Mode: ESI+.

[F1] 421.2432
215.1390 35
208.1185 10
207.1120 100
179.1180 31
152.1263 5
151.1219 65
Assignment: C21H33N4O5+; most likely C21H32N4O5 as [M+H]+. No structure assigned. Class: Carboxylic acids and derivatives. Confidence 0.81. Retention time: 382 s.
Fragment ions: 215.1390: C10H19N2O3+; 208.1185: C8H18NO5+; 207.1120: C11H15N2O2+; 179.1180: C10H15N2O+; 151.1219: C9H15N2+

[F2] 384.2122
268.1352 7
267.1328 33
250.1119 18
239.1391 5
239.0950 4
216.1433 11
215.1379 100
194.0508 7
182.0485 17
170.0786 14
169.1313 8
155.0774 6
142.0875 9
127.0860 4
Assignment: C18H30N3O6+; most likely C18H29N3O6 as [M+H]+. No structure assigned. This scan alone may not settle the call. Confidence 0.92. Retention time: 385 s.
Fragment ions: 267.1328: C13H19N2O4+ loss of C5H11NO2; 239.1391: C12H19N2O3+ loss of C6H11NO3; 215.1379: C10H19N2O3+ loss of C8H11NO3; 127.0860: C6H11N2O+

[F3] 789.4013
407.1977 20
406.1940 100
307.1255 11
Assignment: Tentative composition C36H58N6NaO12+. Confidence 0.51. Retention time: 387 s.

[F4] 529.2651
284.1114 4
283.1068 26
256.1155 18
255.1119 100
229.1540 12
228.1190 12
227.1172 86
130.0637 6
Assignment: Tentative composition C27H37N4O7+. Another ion of the same compound would help confirm this. Confidence 0.84. Retention time: 389 s.
Fragment ions: 283.1068: C16H15N2O3+; 255.1119: C15H15N2O2+; 229.1540: C11H21N2O3+; 227.1172: C14H15N2O+; 130.0637: C9H8N+

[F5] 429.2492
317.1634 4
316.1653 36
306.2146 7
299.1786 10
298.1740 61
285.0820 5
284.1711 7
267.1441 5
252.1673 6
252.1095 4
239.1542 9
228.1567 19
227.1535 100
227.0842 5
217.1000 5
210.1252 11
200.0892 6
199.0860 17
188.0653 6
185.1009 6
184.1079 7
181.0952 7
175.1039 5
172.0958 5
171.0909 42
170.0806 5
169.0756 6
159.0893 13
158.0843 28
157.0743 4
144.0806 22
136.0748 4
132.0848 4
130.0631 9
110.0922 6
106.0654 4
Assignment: C23H33N4O4+; most likely C23H32N4O4 as [M+H]+. No structure assigned. Confidence 0.81. Retention time: 389 s.
Fragment ions: 317.1634: C21H21N2O+ loss of C2H12N2O3; 316.1653: C17H22N3O3+ loss of C6H11NO; 298.1740: C14H24N3O4+ loss of C9H9N; 267.1441: C12H19N4O3+ loss of C11H14O; 239.1542: C16H19N2+ loss of C7H14N2O4; 227.1535: C15H19N2+; 227.0842: C18H11+; 217.1000: C17H13+; 210.1252: C12H18O3+•; 199.0860: C12H11N2O+; 188.0653: C6H10N3O4+; 184.1079: C8H14N3O2+; 171.0909: C11H11N2+; 170.0806: C8H12NO3+; 169.0756: C11H9N2+; 158.0843: C10H10N2+•; 144.0806: C10H10N+; 136.0748: C8H10NO+; 106.0654: C7H8N+

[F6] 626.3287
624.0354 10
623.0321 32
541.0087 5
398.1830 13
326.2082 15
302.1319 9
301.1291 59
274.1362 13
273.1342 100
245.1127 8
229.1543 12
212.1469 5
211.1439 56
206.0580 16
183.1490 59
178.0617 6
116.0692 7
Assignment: C31H44N7O7+; most likely C31H43N7O7 as [M+H]+. No structure assigned. Confidence 0.85. Retention time: 393 s.
Fragment ions: 273.1342: C14H17N4O2+; 229.1543: C11H21N2O3+; 211.1439: C11H19N2O2+; 183.1490: C10H19N2O+

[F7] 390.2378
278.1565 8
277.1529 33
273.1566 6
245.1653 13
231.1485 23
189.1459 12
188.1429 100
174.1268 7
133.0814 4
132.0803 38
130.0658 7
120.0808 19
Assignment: Tentative composition C21H32N3O4+. Confidence 0.78. Retention time: 396 s.
Fragment ions: 277.1529: C15H21N2O3+ loss of C6H11NO; 245.1653: C15H21N2O+ loss of C6H11NO3; 231.1485: C14H19N2O+ loss of C7H13NO3; 188.1429: C13H18N+; 174.1268: C12H16N+; 132.0803: C9H10N+; 120.0808: C8H10N+

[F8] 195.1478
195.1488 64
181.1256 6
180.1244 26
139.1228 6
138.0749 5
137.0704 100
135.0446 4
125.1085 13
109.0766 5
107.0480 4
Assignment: The ion is C11H19N2O+. This scan alone may not settle the call. Confidence 0.98. Retention time: 397 s.
Fragment ions: 195.1488: C11H19N2O+ (precursor); 180.1244: C10H16N2O+•; 139.1228: C8H15N2+ loss of C3H4O; 137.0704: C7H9N2O+ loss of C4H10; 109.0766: C6H9N2+ loss of C5H10O; 107.0480: C7H7O+ loss of C4H12N2

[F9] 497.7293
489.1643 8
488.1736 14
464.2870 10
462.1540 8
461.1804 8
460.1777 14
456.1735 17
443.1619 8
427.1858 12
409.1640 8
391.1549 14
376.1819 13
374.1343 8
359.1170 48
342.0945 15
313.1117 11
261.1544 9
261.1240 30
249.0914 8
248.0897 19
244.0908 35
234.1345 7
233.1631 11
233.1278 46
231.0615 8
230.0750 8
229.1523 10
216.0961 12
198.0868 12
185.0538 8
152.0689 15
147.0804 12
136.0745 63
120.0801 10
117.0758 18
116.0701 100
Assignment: Low-mass fragments fit 120.0801 C8H10N+, 116.0701 C5H10NO2+. Retention time: 402 s.

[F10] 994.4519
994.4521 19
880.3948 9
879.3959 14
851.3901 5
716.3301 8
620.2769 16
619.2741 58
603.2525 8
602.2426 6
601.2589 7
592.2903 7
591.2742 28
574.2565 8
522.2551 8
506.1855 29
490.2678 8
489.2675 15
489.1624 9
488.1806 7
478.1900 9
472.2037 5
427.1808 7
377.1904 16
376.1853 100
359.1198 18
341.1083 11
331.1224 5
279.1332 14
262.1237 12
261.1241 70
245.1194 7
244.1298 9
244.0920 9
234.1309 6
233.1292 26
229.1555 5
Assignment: Tentative composition C47H64N9O15+. Confidence 0.61. Retention time: 403 s.
Fragment ions: 994.4521: C47H64N9O15+ (precursor); 262.1237: C7H16N7O4+; 233.1292: C13H17N2O2+

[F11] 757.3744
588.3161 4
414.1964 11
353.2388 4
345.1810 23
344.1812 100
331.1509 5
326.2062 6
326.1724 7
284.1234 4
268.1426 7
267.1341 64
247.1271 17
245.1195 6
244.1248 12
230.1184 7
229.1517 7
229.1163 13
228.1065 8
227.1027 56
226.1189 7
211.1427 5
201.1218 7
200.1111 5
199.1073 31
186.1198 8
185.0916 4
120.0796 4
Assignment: Tentative composition C37H53N6O11+. Confidence 0.78. Retention time: 408 s.
Fragment ions: 353.2388: C14H33N4O6+; 344.1812: C15H26N3O6+; 326.2062: C16H28N3O4+; 284.1234: C12H18N3O5+; 268.1426: C16H18N3O+; 247.1271: C10H19N2O5+; 244.1248: C5H18N5O6+; 226.1189: C10H16N3O3+; 211.1427: C11H19N2O2+; 201.1218: C9H17N2O3+; 199.1073: C9H15N2O3+; 185.0916: C8H13N2O3+; 120.0796: C8H10N+

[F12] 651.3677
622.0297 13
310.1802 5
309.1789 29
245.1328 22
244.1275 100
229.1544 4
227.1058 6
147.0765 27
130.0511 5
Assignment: C31H51N6O9+; most likely C31H50N6O9 as [M+H]+. No structure assigned. Confidence 0.89. Retention time: 408 s.
Fragment ions: 309.1789: C16H25N2O4+; 244.1275: C10H18N3O4+; 229.1544: C11H21N2O3+; 227.1058: C15H15O2+; 147.0765: C5H11N2O3+

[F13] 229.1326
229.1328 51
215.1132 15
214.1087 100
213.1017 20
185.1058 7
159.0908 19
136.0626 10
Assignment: [M+H]+ of C14H16N2O, probably Aureusimine B, CC(C)c1ncc(Cc2ccccc2)[nH]c1=O. Class: Diazines. Confidence 0.72. Retention time: 409 s.
Candidates for C14H16N2O [M+H]+, with the chance of each: 72% Aureusimine B, CC(C)c1ncc(Cc2ccccc2)[nH]c1=O; 28% something else
Fragment ions: 229.1328: C14H17N2O+ (precursor); 214.1087: C13H14N2O+•; 213.1017: C13H13N2O+ loss of CH4; 185.1058: C12H13N2+ loss of C2H4O; 159.0908: C10H11N2+ loss of C4H6O; 136.0626: C7H8N2O+•

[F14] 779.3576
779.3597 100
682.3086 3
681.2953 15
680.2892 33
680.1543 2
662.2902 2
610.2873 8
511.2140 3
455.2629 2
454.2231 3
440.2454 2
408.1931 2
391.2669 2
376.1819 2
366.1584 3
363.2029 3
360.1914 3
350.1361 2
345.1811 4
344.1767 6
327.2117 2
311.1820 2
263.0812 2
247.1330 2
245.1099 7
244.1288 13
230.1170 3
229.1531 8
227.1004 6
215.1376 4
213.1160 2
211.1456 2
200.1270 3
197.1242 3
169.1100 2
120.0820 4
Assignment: Tentative composition C37H52N6NaO11+. Another ion of the same compound would help confirm this. Confidence 0.77. Retention time: 412 s.
Fragment ions: 779.3597: C37H52N6NaO11+ (precursor); 247.1330: C15H19O3+; 230.1170: C14H16NO2+; 229.1531: C11H21N2O3+; 215.1376: C10H19N2O3+; 200.1270: C10H18NO3+

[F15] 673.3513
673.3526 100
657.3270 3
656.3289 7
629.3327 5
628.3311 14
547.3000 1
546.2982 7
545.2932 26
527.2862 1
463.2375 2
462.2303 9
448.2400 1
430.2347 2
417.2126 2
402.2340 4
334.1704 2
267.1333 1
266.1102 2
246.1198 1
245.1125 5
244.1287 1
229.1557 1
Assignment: C31H50N6NaO9+; most likely C31H50N6O9 as [M+Na]+. No structure assigned. Confidence 0.78. Retention time: 413 s.
Fragment ions: 673.3526: C31H50N6NaO9+ (precursor); 628.3311: C30H47N5NaO8+ loss of CH3NO; 527.2862: C28H39N4O6+ loss of C3H11N2NaO3; 229.1557: C14H22NaO+

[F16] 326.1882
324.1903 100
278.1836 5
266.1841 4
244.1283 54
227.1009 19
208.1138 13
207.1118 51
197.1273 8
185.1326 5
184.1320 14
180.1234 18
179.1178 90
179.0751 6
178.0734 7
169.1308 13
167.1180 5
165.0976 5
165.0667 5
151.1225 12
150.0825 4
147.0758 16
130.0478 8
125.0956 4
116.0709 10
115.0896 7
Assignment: Tentative composition C16H26N3O4+. The selected precursor is its M+2 isotope peak. Confidence 0.55. Retention time: 414 s.

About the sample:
Organism: Staphylococcus aureus
Acquired on: maXis
Preparation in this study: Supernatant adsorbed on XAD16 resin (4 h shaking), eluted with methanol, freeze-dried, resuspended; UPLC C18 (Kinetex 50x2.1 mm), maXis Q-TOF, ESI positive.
Treatment: monoculture
Material: culture supernatant XAD16 extract
Strain: JE2
Setting: anaerobic culture
Method: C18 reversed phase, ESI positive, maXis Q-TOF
Medium: BHI liquid medium
Dataset: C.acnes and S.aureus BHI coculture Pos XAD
